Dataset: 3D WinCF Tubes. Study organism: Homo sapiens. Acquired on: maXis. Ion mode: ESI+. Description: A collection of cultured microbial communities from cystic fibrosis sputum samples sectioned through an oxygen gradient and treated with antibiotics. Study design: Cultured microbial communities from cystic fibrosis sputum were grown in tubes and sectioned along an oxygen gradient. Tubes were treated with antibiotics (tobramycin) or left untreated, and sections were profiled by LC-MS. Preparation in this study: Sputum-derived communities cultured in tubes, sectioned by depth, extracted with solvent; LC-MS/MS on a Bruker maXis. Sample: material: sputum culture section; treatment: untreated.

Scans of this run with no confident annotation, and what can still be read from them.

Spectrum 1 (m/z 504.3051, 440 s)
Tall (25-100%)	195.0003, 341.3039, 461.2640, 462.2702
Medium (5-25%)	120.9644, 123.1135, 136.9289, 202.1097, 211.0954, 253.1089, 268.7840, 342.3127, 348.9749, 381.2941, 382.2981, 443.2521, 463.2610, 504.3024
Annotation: A weak lead: LPE 18:0, C23H48NO7P, [M+Na]+.
Peak assignments: m/z 211.0954 C11H15O4+; m/z 341.3039 C21H41O3+ loss of C2H7NNaO4P; m/z 381.2941 C21H42NaO4+ loss of C2H6NO3P; m/z 443.2521 C21H41NaO6P+ loss of C2H7NO; m/z 461.2640 C21H43NaO7P+ loss of C2H5N; m/z 504.3024 C23H48NNaO7P+ (precursor)

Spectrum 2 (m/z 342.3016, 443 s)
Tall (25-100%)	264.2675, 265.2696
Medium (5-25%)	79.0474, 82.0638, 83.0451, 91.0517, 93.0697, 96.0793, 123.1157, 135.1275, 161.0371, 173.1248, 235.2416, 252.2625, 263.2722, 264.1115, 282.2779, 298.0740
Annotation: A weak lead: Cer 20:1;O2, C20H39NO3, [M+H]+.
Peak assignments: m/z 82.0638 C5H8N+; m/z 93.0697 C7H9+; m/z 96.0793 C6H10N+; m/z 123.1157 C9H15+; m/z 235.2416 C17H31+ loss of C3H9NO3; m/z 263.2722 C19H35+ loss of CH5NO3; m/z 264.2675 C18H34N+ loss of C2H6O3; m/z 282.2779 C18H36NO+ loss of C2H4O2

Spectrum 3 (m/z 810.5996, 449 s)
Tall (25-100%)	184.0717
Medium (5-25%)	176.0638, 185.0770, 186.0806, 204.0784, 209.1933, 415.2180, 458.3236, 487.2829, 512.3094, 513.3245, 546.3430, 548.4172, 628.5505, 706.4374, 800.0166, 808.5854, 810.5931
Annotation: C46H85NO8P+; most likely C46H84NO8P as [M+H]+. No structure assigned. Class: Glycerophospholipids.
Peak assignments: m/z 184.0717 C5H15NO4P+; m/z 487.2829 C25H44O7P+; m/z 512.3094 C27H47NO6P+; m/z 810.5931 C46H85NO8P+ (precursor)

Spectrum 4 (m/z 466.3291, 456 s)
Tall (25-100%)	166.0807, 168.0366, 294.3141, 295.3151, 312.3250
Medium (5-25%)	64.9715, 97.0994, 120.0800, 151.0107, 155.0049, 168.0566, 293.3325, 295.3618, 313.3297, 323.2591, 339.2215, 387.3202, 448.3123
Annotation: A weak lead: LPE O-18:1, C23H48NO6P, [M+H]+.

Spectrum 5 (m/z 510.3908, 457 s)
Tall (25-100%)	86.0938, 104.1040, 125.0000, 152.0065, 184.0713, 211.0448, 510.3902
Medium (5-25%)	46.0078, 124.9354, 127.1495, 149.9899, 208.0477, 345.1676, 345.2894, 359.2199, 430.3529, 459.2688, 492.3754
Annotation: Composition C26H57NO6P+; not identified further. Much of the strong signal is not assigned to this ion.

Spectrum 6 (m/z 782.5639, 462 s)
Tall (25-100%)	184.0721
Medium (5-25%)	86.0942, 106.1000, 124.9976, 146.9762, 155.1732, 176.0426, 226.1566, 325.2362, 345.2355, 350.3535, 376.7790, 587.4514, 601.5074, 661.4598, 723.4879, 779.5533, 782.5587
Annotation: A weak lead: PC 36:4, C44H80NO8P, [M+H]+.
Peak assignments: m/z 184.0721 C5H15NO4P+; m/z 325.2362 C19H33O4+; m/z 723.4879 C41H72O8P+ loss of C3H9N; m/z 782.5587 C44H81NO8P+ (precursor)

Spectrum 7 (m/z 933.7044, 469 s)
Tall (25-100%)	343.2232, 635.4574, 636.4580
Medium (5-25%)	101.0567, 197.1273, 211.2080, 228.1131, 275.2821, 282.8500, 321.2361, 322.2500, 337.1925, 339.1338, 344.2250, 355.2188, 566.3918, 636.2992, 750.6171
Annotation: Best ion formula, uncertain: C54H98N2O8P+.

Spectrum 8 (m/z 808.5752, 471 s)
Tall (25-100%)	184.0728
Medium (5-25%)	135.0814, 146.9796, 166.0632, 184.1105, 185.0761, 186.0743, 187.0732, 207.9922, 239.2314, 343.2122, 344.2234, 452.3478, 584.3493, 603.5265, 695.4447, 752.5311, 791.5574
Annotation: C42H83NO11P+; most likely C42H82NO11P as [M+H]+. No structure assigned. This scan alone may not settle the call.
Chance of each structure: CCCCCCCCCCCCCCCC(=O)OCC(COP(=O)([O-])OCC[N+](C)(C)C)OC(=O)CCCCCCCC1OOC(CCCCCCCC)O1 as [M+H]+, p=0.31; CCCCCCCCCCCCCCCC(=O)OCC(COP(=O)(O)OCC[N+](C)(C)C)OC(=O)CCCCCCCC1OOOC1CCCCCCCC as [M]+, p=0.06; something else, p=0.63
Peak assignments: m/z 135.0814 C9H11O+; m/z 184.0728 C5H15NO4P+; m/z 186.0743 C8H12NO4+; m/z 343.2122 C18H31O6+; m/z 344.2234 C21H30NO3+; m/z 452.3478 C23H51NO5P+; m/z 584.3493 C27H55NO10P+; m/z 695.4447 C35H68O11P+ loss of C7H15N

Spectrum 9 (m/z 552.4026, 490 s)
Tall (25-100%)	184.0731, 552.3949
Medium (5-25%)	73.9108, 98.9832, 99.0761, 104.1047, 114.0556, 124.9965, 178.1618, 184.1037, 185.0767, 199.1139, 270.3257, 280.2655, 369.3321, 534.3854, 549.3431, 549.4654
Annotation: C28H59NO7P+; most likely C28H58NO7P as [M+H]+. No structure assigned.

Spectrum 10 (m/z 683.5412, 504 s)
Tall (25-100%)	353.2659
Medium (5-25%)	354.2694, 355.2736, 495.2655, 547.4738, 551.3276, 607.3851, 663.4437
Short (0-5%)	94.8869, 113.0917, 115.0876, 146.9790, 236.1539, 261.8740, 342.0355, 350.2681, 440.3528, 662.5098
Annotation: Composition C38H76NaO8+; not identified further. This scan alone may not settle the call.
Peak assignments: m/z 547.4738 C35H63O4+ loss of C3H13NaO4

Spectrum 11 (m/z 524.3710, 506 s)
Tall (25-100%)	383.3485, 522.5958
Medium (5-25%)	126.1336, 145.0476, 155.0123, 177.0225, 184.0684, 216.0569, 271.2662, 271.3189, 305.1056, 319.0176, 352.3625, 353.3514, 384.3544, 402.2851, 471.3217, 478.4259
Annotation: Best ion formula, uncertain: C26H55NO7P+.

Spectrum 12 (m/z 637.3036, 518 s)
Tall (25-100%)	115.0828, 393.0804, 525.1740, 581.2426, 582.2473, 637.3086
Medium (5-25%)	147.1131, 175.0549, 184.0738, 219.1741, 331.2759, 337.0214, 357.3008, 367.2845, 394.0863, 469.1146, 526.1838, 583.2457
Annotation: Losses from the precursor: C4H8 to 581.2426. Formula: undetermined. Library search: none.

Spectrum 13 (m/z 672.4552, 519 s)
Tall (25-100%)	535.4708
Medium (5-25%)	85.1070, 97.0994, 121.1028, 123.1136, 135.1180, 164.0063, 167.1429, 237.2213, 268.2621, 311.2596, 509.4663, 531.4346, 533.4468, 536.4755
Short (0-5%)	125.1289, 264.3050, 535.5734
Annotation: Likely the lipid PE 29:0 (C34H68NO8P, [M+Na]+). This ion alone may not settle the call.
Peak assignments: m/z 164.0063 C2H8NNaO4P+; m/z 167.1429 C11H19O+; m/z 237.2213 C16H29O+; m/z 268.2621 C17H34NO+; m/z 531.4346 C32H60NaO4+ loss of C2H8NO4P

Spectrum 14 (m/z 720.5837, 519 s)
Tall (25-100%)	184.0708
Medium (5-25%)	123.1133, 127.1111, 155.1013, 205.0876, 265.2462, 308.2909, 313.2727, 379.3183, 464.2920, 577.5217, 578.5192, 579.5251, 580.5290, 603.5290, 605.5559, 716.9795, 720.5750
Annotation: Best ion formula, uncertain: C40H83NO7P+. This scan alone may not settle the call.
Peak assignments: m/z 127.1111 C8H15O+; m/z 313.2727 C19H37O3+; m/z 379.3183 C24H43O3+; m/z 577.5217 C37H69O4+ loss of C3H14NO3P; m/z 580.5290 C36H70NO4+ loss of C4H13O3P; m/z 605.5559 C36H78O4P+ loss of C4H5NO3

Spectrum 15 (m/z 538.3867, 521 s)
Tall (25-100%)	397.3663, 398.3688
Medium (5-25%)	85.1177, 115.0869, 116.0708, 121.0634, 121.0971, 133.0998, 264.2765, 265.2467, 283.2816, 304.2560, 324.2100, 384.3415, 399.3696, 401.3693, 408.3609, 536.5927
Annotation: Best ion formula, uncertain: C27H57NO7P+.

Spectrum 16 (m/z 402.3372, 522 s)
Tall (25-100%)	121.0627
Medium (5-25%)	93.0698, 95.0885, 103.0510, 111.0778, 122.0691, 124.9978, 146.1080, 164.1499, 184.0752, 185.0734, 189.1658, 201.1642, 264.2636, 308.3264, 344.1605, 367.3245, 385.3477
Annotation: C26H44NO2+; most likely C26H43NO2 as [M+H]+. No structure assigned. Much of the strong signal is not assigned to this ion.

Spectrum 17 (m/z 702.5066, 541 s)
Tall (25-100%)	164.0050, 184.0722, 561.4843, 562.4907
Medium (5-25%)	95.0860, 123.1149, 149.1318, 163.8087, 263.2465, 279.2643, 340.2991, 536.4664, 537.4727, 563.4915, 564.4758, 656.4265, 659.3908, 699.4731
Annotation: Best ion formula, uncertain: C38H73NO8P+. Class: Glycerophospholipids.
Peak assignments: m/z 95.0860 C7H11+; m/z 149.1318 C11H17+; m/z 184.0722 C5H15NO4P+; m/z 340.2991 C24H38N+; m/z 536.4664 C33H62NO4+ loss of C5H11O4P; m/z 561.4843 C36H65O4+ loss of C2H8NO4P; m/z 562.4907 C32H69NO4P+ loss of C6H4O4; m/z 564.4758 C31H67NO5P+ loss of C7H6O3

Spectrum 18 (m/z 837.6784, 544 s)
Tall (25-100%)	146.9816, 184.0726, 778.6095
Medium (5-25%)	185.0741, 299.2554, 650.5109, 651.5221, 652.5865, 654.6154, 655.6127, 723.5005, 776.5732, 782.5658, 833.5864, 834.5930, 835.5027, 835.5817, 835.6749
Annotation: Best ion formula, uncertain: C49H94N2O6P+. This scan alone may not settle the call.

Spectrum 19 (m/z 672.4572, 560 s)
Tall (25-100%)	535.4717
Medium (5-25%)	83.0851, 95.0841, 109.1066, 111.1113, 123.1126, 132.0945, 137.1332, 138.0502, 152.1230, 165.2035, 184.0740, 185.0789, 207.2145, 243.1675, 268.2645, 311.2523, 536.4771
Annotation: Best ion formula, uncertain: C36H67NO8P+.
Peak assignments: m/z 83.0851 C6H11+; m/z 95.0841 C7H11+; m/z 137.1332 C10H17+; m/z 185.0789 C9H13O4+; m/z 268.2645 C17H34NO+; m/z 535.4717 C34H63O4+ loss of C2H4NO4P

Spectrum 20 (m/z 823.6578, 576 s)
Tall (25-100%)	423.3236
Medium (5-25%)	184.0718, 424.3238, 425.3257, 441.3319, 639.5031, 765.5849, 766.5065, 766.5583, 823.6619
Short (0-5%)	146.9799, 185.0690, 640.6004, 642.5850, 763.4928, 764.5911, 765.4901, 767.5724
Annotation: Best ion formula, uncertain: C54H88NaO4+.

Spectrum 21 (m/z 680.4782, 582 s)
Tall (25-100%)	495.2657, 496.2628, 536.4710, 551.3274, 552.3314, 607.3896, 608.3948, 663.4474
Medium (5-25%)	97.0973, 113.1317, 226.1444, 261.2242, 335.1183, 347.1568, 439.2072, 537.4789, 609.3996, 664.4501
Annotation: Best ion formula, uncertain: C42H67NO4P+.
Peak assignments: m/z 113.1317 C8H17+; m/z 495.2657 C30H40O4P+ loss of C12H27N; m/z 496.2628 C29H39NO4P+ loss of C13H28; m/z 551.3274 C34H48O4P+ loss of C8H19N; m/z 607.3896 C38H56O4P+ loss of C4H11N; m/z 609.3996 C38H58O4P+ loss of C4H9N; m/z 663.4474 C42H64O4P+ loss of NH3; m/z 664.4501 C41H63NO4P+ loss of CH4

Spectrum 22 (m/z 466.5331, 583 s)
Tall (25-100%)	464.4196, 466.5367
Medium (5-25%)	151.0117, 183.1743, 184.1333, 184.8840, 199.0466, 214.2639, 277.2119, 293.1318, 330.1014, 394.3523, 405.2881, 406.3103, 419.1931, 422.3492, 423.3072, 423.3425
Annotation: Best ion formula, uncertain: C32H68N+. This scan alone may not settle the call. Much of the strong signal is not assigned to this ion.

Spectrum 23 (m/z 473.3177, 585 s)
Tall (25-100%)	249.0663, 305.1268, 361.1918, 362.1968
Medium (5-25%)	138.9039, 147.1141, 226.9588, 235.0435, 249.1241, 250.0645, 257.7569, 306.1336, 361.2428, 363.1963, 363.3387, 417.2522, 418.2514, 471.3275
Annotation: C29H46O3P+; most likely C29H45O3P as [M+H]+. No structure assigned. Class: Benzene and substituted derivatives.
Chance of each structure for C29H45O3P [M+H]+: CC(C)(C)c1ccc(OP(C)(=O)Oc2ccc(C(C)(C)C)cc2C(C)(C)C)c(C(C)(C)C)c1, p=0.25; bis(2,4-ditert-butylphenyl) methyl phosphite, COP(Oc1ccc(C(C)(C)C)cc1C(C)(C)C)Oc1ccc(C(C)(C)C)cc1C(C)(C)C, p=0.14; Cc1cc(C(C)(C)C)c(OP(O)Oc2ccc(C(C)(C)C)cc2C(C)(C)C)c(C(C)(C)C)c1, p=0.11; something else, p=0.50
Peak assignments: m/z 249.0663 C13H14O3P+; m/z 305.1268 C17H22O3P+ loss of C12H24; m/z 361.1918 C21H30O3P+ loss of C8H16; m/z 417.2522 C25H38O3P+ loss of C4H8

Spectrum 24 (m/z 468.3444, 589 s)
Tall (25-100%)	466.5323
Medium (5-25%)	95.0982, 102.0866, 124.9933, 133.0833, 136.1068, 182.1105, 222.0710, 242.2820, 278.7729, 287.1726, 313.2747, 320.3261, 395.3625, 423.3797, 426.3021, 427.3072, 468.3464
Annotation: Composition C28H47NNaO3+; not identified further. This ion alone may not settle the call. Much of the strong signal is not assigned to this ion.

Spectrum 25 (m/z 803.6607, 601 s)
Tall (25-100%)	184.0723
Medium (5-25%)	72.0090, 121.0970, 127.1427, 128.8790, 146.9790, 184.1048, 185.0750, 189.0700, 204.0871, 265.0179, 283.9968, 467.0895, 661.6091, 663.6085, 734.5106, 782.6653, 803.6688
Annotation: Best ion formula, uncertain: C45H92N2O7P+.
Peak assignments: m/z 72.0090 C2H2NO2+; m/z 121.0970 C4H13N2O2+; m/z 184.0723 C5H15NO4P+; m/z 189.0700 C15H9+; m/z 803.6688 C45H92N2O7P+ (precursor)
